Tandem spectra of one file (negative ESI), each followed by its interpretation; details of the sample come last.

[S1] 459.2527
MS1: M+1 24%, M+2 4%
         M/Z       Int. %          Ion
    435.1523            5
    329.0024           14
    278.2219          100
    277.2544            8   C19H33O-
    277.2184           97  C18H29O2-
    181.0280           22  C5H10O5P-
    140.1671            6
     51.0135            6
     50.9468            5
Interpretation: Ion formula probably C23H40O7P-. Retention 338 s. Collision energy 30.

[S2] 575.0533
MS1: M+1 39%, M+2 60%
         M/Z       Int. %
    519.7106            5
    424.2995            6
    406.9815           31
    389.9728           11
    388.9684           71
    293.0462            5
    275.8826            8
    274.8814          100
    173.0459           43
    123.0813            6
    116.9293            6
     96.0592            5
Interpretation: Likely inorganic or metal-containing ion. Retention 339 s. Collision energy 30.

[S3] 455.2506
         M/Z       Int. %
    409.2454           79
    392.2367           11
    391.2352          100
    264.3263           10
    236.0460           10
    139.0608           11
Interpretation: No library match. Candidate ion formulas, none certain: C20H39O11- 0.77. Assuming C20H39O11-: assigned ions: 409.2454 C19H37O9-, 391.2352 C19H35O8-, 139.0608 C4H11O5-. Precursor loses CH2O2 to 409.2454, CH2O2 + H2O to 391.2352. The spectrum may be mixed. Retention 339 s. Collision energy 30.

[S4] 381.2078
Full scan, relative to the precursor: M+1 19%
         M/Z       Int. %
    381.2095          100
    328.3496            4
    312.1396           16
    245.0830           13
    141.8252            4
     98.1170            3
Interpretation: Composition C24H29O4-; not identified further. A better scan would help confirm this. Retention 339 s. Collision energy 30.

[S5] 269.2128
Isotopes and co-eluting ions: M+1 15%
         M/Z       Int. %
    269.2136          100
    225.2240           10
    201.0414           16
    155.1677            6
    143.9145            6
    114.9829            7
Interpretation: Composition C16H29O3-; not identified further. Retention 340 s. Collision energy 30.

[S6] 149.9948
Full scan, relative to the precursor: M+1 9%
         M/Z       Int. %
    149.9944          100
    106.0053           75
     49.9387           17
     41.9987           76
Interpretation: Ion formula probably C5N3O3-. Retention 340 s. Collision energy 30.

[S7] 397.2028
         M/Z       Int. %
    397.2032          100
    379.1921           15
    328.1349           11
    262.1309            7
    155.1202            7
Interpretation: Ion formula probably C24H29O5-. A better scan would help confirm this. The spectrum may be mixed. Retention 340 s. Collision energy 30.

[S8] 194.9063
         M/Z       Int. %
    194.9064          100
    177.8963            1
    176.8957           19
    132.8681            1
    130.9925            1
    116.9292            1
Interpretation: Likely inorganic or metal-containing ion. Retention 341 s. Collision energy 30.

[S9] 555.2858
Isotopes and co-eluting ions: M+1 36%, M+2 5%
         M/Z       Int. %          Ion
    555.2862          100 C25H47O11S- precursor
    304.3661            3
    281.2499            6  C18H33O2-
    225.0079           10   C6H9O7S-
    166.0802            3   C13H10-•
     93.9858            3
     86.0635            3
Interpretation: A weak lead: SQMG 16:0, C25H48O11S, [M-H]-. Retention 341 s. Collision energy 30.

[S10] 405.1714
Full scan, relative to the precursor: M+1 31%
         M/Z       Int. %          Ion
    405.1712          100 C25H25O5- precursor
    391.1520            3
    390.1481           21 C24H22O5-•
    390.0836            1
    337.1334            1
    336.1502           10
    335.1183            2
    322.0787            3
    321.1224            2
    321.0779           45  C19H13O5-
    321.0284            1
    320.0939            4
    273.0300            1
    272.0345            1
    271.0316            2
    270.0347            2
    269.0343           10
    226.9874           12
Interpretation: Ion C25H25O5-, likely [M-H]- of C25H26O5; structure open. Class: Benzene and substituted derivatives. Retention 341 s. Collision energy 30.
Structure candidates for C25H26O5 [M-H]-, most likely first: COc1cc(-c2ccc(OCC=C(C)C)c(O)c2)c(C)c(O)c1-c1ccc(O)cc1 (5%); COc1cc(-c2ccc(OCC=C(C)C)c(O)c2)c(OC)cc1-c1ccc(O)cc1 (5%); 4''-Deoxyterprenin, COc1cc(-c2ccccc2)c(OC)c(O)c1-c1ccc(OCC=C(C)C)c(O)c1 (4%); 4''-Deoxyisoterprenin, COc1cc(-c2ccccc2)c(OC)c(O)c1-c1ccc(O)c(OCC=C(C)C)c1 (4%); COc1cc(-c2ccc(OCC=C(C)C)cc2)c(OC)c(O)c1-c1ccc(O)cc1 (4%); none of these (78%)

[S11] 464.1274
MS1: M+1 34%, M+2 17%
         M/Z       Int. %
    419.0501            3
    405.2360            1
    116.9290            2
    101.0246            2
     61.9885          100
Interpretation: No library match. Candidate ion formulas, none certain: C14H26NO16- 0.51; C25H23NO6P- 0.15. Retention 342 s. Collision energy 30.

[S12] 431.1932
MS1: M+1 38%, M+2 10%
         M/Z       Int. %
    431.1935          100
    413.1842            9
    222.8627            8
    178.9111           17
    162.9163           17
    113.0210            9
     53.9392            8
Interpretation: Ion formula probably C20H31O10-. A better scan would help confirm this. Retention 343 s. Collision energy 30.

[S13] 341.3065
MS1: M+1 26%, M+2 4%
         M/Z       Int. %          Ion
    341.3074            6 C21H41O3- precursor
    284.2683            8
    283.2652          100  C18H35O2-
    253.2190            4
Interpretation: Ion C21H41O3-, likely [M-H]- of C21H42O3; structure open. Class: Fatty Acyls. Retention 343 s. Collision energy 30.
Structure candidates for C21H42O3 [M-H]-, most likely first: Propylene glycol monostearate, CCCCCCCCCCCCCCCCCC(=O)OCC(C)O (16%); none of these (84%)

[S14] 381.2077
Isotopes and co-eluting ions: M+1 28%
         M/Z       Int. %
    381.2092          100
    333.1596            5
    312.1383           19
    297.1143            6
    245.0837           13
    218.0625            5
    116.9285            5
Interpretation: Ion C24H29O4-, likely [M-H]- of C24H30O4; structure open. Retention 344 s. Collision energy 30.

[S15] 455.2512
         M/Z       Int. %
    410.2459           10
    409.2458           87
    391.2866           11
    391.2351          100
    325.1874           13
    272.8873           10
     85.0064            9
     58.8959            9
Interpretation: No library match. Candidate ion formulas, none certain: C20H39O11- 0.87. Assuming C20H39O11-: peaks explained: 409.2458 C19H37O9-, 391.2351 C19H35O8-, 325.1874 C14H29O8-. Precursor loses CH2O2 to 409.2458, CH2O2 + H2O to 391.2351. The spectrum may be mixed. Retention 344 s. Collision energy 30.

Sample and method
Instrument: Thermo Orbitrap Exploris 120
Sample: group: thermophile; treatment: thermophilic isolate inoculated, 55 C for 48 hours; strain: isolate CR2; method: negative ion mode; material: sterilized milk culture; chromatography: Reversed phase; ACQUITY UPLC HSS T3 (150 x 2.1mm,1.8um)
Project: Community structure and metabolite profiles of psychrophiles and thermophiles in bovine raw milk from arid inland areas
